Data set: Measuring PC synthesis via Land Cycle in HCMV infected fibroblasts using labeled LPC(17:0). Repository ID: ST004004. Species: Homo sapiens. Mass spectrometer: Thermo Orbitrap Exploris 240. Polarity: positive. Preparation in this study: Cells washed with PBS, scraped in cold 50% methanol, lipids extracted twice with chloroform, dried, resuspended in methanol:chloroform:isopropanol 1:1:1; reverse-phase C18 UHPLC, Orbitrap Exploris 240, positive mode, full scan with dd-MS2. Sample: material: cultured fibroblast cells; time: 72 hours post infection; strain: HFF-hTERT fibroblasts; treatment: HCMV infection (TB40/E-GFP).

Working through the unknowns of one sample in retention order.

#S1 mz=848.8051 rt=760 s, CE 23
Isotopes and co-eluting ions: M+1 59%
563.5410:999[C37H71O3+] 575.4955:779 551.5027:225[C35H67O4+] 549.5317:223 577.5104:196 575.5453:196 549.4859:178[C35H65O4+] 561.5235:114[C37H69O3+] 577.5643:93 576.5042:76 603.5376:63 533.2751:53 568.2157:49 277.2609:48 765.4474:46 563.4543:46 207.1654:44 511.8366:44 249.1503:41 202.2243:40
Annotation: Best ion formula, uncertain: C54H106NO5+.

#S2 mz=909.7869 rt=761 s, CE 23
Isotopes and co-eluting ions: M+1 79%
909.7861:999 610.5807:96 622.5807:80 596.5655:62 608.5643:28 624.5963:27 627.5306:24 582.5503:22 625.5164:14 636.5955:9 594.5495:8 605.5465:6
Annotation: Best ion formula, uncertain: C57H106NaO6+.

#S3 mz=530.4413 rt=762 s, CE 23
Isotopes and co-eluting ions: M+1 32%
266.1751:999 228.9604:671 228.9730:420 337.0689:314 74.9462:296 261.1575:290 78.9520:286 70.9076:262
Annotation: Composition C30H60NO6+; not identified further. This scan alone may not settle the call. Much of the strong signal is not assigned to this ion.

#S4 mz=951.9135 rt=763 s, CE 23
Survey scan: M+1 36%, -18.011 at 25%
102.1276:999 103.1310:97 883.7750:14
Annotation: Best ion formula, uncertain: C60H120NO6+. The selected precursor is its M+1 isotope peak.

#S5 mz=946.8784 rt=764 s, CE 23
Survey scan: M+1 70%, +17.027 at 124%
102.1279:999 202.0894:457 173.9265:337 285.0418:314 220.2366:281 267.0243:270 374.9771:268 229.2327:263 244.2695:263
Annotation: Best ion formula, uncertain: C60H116NO6+.

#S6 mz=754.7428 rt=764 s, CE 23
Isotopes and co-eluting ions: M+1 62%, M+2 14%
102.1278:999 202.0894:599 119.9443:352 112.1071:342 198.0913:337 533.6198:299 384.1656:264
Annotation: Best ion formula, uncertain: C51H96NO2+.

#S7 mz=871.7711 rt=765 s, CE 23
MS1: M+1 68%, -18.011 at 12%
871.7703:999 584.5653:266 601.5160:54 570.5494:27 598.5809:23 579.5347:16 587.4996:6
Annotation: Composition C54H104NaO6+; not identified further.

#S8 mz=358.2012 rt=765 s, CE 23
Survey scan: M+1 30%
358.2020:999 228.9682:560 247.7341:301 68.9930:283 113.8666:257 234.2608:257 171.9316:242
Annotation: Best ion formula, uncertain: C21H28NO4+. This scan alone may not settle the call.

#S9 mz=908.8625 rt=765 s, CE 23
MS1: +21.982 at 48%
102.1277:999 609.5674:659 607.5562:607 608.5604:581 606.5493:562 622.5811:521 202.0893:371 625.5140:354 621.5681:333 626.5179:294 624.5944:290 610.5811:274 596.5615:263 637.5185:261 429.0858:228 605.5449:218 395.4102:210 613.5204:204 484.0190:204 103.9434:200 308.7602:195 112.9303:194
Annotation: Composition C57H114NO6+; not identified further.

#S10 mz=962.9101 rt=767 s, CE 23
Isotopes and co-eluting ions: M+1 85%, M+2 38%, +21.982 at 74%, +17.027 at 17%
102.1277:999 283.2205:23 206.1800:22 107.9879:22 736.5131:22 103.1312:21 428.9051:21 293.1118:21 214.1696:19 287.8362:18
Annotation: Best ion formula, uncertain: C61H120NO6+.

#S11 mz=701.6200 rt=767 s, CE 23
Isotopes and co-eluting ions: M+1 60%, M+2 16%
701.6198:999[C47H82NaO2+ precursor] 333.2766:198[C20H38NaO2+] 369.3512:12[C27H45+] 228.9674:8
Annotation: A weak lead: CE 20:1, C47H82O2, [M+Na]+. Another ion of the same compound would help confirm this.

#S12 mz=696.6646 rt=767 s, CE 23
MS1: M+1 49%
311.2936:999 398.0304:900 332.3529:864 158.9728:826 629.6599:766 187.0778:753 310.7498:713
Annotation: Best ion formula, uncertain: C47H86NO2+. Much of the strong signal is not assigned to this ion.

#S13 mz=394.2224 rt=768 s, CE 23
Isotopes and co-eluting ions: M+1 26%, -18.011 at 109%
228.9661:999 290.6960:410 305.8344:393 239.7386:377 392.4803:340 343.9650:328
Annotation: Best ion formula, uncertain: C21H32NO6+. This scan alone may not settle the call.

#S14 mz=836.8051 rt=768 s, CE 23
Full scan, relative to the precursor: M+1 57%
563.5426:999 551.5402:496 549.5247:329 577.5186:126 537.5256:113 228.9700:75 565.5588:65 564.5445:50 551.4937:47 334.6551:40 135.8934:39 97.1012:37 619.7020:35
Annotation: Best ion formula, uncertain: C53H106NO5+. This scan alone may not settle the call.

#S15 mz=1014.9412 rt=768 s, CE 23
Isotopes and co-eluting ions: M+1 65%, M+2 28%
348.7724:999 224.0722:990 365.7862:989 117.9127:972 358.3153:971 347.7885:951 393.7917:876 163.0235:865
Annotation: Best ion formula, uncertain: C65H124NO6+. Much of the strong signal is not assigned to this ion.
